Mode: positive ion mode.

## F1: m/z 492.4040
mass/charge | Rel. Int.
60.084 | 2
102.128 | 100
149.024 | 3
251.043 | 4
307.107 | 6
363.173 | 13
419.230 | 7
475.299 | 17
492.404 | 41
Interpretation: Low-mass fragments fit 102.128 C6H16N+. Tentative formulas, best first: C30H54NO4+ (score 0.26, explains 38%). RT 11.3 min.

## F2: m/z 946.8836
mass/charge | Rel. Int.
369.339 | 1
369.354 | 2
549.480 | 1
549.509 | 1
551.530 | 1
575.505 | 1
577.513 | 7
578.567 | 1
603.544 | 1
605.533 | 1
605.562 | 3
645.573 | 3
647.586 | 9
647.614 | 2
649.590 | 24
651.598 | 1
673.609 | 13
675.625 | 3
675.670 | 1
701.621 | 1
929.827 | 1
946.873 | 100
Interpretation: Best ion formula, uncertain: C60H116NO6+. This scan alone may not settle the call. RT 11.3 min.

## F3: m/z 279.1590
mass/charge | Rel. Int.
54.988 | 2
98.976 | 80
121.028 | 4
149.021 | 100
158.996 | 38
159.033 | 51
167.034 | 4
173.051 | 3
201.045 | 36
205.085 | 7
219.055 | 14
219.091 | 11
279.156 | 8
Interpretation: Likely calcium adduct ion: CaC10H27N2O4+. Estimated probability 0.73. RT 11.4 min.

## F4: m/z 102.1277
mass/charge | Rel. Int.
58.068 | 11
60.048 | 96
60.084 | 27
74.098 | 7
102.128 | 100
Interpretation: Best ion formula, uncertain: C6H16N+. Much of the strong signal is not assigned to this ion. RT 11.4 min.

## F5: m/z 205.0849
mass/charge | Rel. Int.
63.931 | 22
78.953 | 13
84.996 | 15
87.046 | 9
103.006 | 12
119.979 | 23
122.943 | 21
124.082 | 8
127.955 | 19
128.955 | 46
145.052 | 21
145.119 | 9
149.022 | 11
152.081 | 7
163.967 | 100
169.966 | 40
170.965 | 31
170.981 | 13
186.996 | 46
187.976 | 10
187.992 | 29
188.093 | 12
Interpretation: Likely inorganic or metal-containing ion. This scan alone may not settle the call. Estimated probability 0.75. RT 11.5 min.

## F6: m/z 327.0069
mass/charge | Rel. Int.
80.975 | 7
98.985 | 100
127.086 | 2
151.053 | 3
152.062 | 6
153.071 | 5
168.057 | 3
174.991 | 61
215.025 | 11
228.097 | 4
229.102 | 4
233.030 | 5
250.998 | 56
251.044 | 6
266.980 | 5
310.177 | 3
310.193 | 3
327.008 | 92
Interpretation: Best ion formula, uncertain: C9H19Cl3O4P+. This scan alone may not settle the call. RT 11.5 min.

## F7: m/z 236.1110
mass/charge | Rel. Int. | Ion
98.979 | 4 | 
99.042 | 3 | 
113.060 | 6 | C6H9O2+
152.052 | 3 | 
158.012 | 4 | 
159.064 | 100 | C7H11O4+
175.985 | 2 | 
179.112 | 3 | 
180.107 | 4 | 
180.139 | 2 | 
194.093 | 5 | 
194.128 | 2 | 
219.064 | 2 | 
219.084 | 5 | 
219.118 | 5 | 
219.179 | 2 | 
236.113 | 58 | C9H18NO6+ precursor
Interpretation: Likely triacetin, CC(=O)OCC(COC(C)=O)OC(C)=O or a close isomer (C9H14O6, [M+NH4]+). Estimated probability 0.78. RT 11.5 min.
Chance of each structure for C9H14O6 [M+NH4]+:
triacetin, CC(=O)OCC(COC(C)=O)OC(C)=O (39%)
something else (61%)

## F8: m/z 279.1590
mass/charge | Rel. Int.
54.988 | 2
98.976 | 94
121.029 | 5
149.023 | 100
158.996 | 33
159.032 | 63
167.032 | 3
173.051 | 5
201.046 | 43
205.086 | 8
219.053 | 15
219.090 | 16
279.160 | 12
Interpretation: Likely calcium adduct ion: CaC10H27N2O4+. Estimated probability 0.73. RT 11.7 min.

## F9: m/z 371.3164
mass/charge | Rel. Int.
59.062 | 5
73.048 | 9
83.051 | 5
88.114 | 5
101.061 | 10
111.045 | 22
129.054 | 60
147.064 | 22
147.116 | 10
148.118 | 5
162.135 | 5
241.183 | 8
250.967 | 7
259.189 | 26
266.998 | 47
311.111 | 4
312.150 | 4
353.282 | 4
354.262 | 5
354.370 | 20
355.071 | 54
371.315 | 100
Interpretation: C22H43O4+; most likely C22H42O4 as [M+H]+. No structure assigned. RT 12.4 min.

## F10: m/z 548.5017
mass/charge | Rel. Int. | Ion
107.049 | 17 | C7H7O+
149.060 | 38 | C9H9O2+
163.114 | 6 | 
167.070 | 16 | C9H11O3+
219.169 | 4 | 
419.351 | 89 | C27H47O3+
475.413 | 100 | C31H55O3+
531.339 | 5 | 
531.481 | 13 | 
548.504 | 83 | C35H66NO3+ precursor
Interpretation: Likely Irganox 1076, CCCCCCCCCCCCCCCCCCOC(=O)CCc1cc(C(C)(C)C)c(O)c(C(C)(C)C)c1 or a close isomer (C35H62O3, [M+NH4]+). Class: Fatty Acyls. Estimated probability 0.87. RT 12.9 min.
Chance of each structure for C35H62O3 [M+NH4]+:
Irganox 1076, CCCCCCCCCCCCCCCCCCOC(=O)CCc1cc(C(C)(C)C)c(O)c(C(C)(C)C)c1 (39%)
octadecyl 3-(2,3-ditert-butyl-4-hydroxyphenyl)propanoate, CCCCCCCCCCCCCCCCCCOC(=O)CCc1ccc(O)c(C(C)(C)C)c1C(C)(C)C (3%)
something else (58%)

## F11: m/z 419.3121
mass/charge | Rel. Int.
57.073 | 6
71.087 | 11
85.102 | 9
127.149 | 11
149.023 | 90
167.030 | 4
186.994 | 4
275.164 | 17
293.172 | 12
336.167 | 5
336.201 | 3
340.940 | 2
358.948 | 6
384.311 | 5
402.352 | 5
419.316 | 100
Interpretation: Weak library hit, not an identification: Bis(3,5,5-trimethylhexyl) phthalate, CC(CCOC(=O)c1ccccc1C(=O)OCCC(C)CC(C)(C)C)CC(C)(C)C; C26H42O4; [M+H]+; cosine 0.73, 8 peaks. RT 13.0 min.

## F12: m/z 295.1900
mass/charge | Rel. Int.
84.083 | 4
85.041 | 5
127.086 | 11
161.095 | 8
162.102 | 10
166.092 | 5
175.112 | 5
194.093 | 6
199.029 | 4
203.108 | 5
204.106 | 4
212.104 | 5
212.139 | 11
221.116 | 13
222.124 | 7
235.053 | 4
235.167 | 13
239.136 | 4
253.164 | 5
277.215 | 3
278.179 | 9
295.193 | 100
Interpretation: Low-mass fragments fit 162.102 C9H12N3+. RT 14.2 min.

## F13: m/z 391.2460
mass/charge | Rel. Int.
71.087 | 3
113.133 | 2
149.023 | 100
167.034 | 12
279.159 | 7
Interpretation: Tentative formulas, best first: C23H35O5+ (score 0.44, explains 87%). RT 14.3 min.

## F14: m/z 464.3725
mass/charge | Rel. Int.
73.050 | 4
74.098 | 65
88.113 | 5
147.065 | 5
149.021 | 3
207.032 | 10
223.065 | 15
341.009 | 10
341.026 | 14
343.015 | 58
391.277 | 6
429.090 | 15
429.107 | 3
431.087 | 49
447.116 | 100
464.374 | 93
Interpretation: Best ion formula, uncertain: C28H50NO4+. This scan alone may not settle the call. RT 14.4 min.

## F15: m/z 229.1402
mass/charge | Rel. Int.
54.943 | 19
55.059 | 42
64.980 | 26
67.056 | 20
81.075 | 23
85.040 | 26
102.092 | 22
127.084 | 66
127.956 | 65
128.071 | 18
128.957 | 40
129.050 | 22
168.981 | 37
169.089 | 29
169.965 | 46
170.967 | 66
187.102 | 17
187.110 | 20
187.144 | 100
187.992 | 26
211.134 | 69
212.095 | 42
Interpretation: No confident match or formula. RT 14.8 min.

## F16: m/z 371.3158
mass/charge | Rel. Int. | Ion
55.058 | 4 | 
57.072 | 3 | 
59.062 | 7 | 
71.087 | 2 | 
73.047 | 2 | 
83.050 | 4 | C5H7O+
88.114 | 3 | 
101.061 | 9 | 
102.130 | 4 | 
111.045 | 21 | C6H7O2+
129.055 | 52 | C6H9O3+
147.065 | 9 | C6H11O4+
241.181 | 14 | C14H25O3+
250.965 | 5 | 
259.192 | 11 | 
266.998 | 21 | 
281.042 | 2 | 
311.290 | 2 | 
354.333 | 3 | 
354.373 | 7 | 
355.073 | 24 | 
371.314 | 100 | C22H43O4+ precursor
Interpretation: C22H43O4+; most likely C22H42O4 as [M+H]+. No structure assigned. Estimated probability 0.97. RT 15.0 min.
Chance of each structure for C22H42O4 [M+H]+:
Di(2-ethylhexyl) adipate, CCCCC(CC)COC(=O)CCCCC(=O)OCC(CC)CCCC (30%)
Dioctyl adipate, CCCCCCCCOC(=O)CCCCC(=O)OCCCCCCCC (10%)
something else (60%)

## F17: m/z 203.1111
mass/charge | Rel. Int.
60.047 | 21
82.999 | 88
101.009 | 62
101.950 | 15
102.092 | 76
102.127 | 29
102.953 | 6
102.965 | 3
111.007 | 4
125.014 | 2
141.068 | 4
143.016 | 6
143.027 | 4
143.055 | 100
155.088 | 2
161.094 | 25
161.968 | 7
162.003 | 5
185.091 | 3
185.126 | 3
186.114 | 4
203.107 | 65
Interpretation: No annotation. RT 16.7 min.

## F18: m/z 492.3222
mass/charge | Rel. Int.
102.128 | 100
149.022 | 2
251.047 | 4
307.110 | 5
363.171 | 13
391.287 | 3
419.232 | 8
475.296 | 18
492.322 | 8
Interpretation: Precursor loses NH3 to 475.296. Tentative formulas, best first: C28H47NO4P+ (score 0.70, explains 96%); C30H42N3O3+ (score 0.23, explains 88%). If C28H47NO4P+: assigned ions: 475.296 C28H44O4P+, 419.232 C24H36O4P+, 363.171 C20H28O4P+, 307.110 C16H20O4P+, 251.047 C12H12O4P+. RT 16.8 min.

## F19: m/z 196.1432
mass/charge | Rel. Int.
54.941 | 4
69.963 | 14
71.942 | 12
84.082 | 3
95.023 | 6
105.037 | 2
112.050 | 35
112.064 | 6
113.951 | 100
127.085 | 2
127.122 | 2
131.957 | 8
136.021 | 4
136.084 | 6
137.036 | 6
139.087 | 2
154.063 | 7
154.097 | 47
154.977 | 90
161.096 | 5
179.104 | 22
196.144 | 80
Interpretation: Best ion formula, uncertain: C10H18N3O+. This ion alone may not settle the call. Much of the strong signal is not assigned to this ion. RT 16.9 min.

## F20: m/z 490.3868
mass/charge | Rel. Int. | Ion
83.085 | 2 | 
100.113 | 53 | C6H14N+
361.208 | 2 | 
391.277 | 2 | 
455.323 | 2 | 
473.334 | 3 | 
490.388 | 100 | C30H52NO4+ precursor
Interpretation: Best ion formula, uncertain: C30H52NO4+. Estimated probability 0.66. RT 17.4 min.

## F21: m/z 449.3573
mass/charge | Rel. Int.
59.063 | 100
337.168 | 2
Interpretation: Best ion formula, uncertain: C26H50NaO4+. This ion alone may not settle the call. RT 17.5 min.

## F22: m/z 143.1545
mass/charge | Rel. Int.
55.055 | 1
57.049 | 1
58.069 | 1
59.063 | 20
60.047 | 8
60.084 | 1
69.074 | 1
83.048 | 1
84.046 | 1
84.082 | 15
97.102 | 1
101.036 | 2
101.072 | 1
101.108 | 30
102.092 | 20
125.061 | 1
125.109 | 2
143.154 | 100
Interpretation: Best ion formula, uncertain: C8H19N2+. The call may need more than this one scan. RT 17.8 min.

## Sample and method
Source given for the study: Homo sapiens
Dataset: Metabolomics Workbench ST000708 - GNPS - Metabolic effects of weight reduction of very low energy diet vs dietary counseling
